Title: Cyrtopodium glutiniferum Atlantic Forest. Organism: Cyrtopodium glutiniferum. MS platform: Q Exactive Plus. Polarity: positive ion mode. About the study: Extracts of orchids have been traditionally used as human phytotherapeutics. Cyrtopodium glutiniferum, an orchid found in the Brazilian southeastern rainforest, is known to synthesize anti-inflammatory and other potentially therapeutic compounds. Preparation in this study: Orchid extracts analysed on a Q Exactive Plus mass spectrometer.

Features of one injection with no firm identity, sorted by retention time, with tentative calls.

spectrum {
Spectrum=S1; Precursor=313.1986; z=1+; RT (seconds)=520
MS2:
m/z: 313.199 h: 1000 label: C15H30NaO5+ (precursor)
m/z: 73.029 h: 35 label: C3H5O2+
m/z: 137.060 h: 25 label: C8H9O2+
m/z: 177.102 h: 11
m/z: 240.153 h: 6
m/z: 160.076 h: 6
}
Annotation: C15H30NaO5+; most likely C15H30O5 as [M+Na]+. No structure assigned. This ion alone may not settle the call. Estimated probability 0.77.

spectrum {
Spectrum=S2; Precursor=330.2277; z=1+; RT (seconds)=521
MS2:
m/z: 102.092 h: 1000 label: C5H12NO+
m/z: 330.228 h: 647 label: C17H32NO5+ (precursor)
m/z: 98.985 h: 232
m/z: 123.117 h: 180 label: C9H15+
m/z: 181.050 h: 148 label: C9H9O4+
m/z: 81.071 h: 126 label: C6H9+
m/z: 84.081 h: 100 label: C5H10N+
m/z: 224.131 h: 89
m/z: 223.123 h: 78
m/z: 103.095 h: 56
m/z: 128.107 h: 52 label: C7H14NO+
m/z: 62.061 h: 50 label: C2H8NO+
m/z: 101.024 h: 39
m/z: 242.139 h: 34
m/z: 129.055 h: 34
m/z: 173.045 h: 32
}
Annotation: C17H32NO5+; most likely C17H31NO5 as [M+H]+. No structure assigned. Estimated probability 0.82.
Possible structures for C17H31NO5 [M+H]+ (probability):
  CCOC(=O)CCC(=O)OC1CC(C)(C)N(CCO)C(C)(C)C1 (in silico) 16%
  CCOC(=O)CCC(=O)OC(C)N1C(C)(C)CC(O)CC1(C)C 5%
  none of these 79%

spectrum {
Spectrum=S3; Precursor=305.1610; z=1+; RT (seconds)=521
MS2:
m/z: 131.050 h: 1000 label: C9H7O+
m/z: 305.161 h: 689 label: C15H21N4O3+ (precursor)
m/z: 158.093 h: 147 label: C6H12N3O2+
m/z: 132.053 h: 118
m/z: 103.055 h: 111 label: C8H7+
m/z: 70.066 h: 106 label: C4H8N+
m/z: 175.120 h: 72 label: C6H15N4O2+
m/z: 219.175 h: 59
m/z: 288.135 h: 58 label: C15H18N3O3+ (NH3 lost)
m/z: 112.087 h: 49 label: C5H10N3+
m/z: 246.113 h: 44 label: C14H16NO3+ (CH5N3 lost)
m/z: 114.103 h: 39
m/z: 72.082 h: 32
}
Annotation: Tentatively N=C(N)NCCCC(NC(=O)C=Cc1ccccc1)C(=O)O (C15H20N4O3, [M+H]+). Class: Carboxylic acids and derivatives. Estimated probability 0.64.
Possible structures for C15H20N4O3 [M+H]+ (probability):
  N=C(N)NCCCC(NC(=O)C=Cc1ccccc1)C(=O)O 64%
  none of these 36%
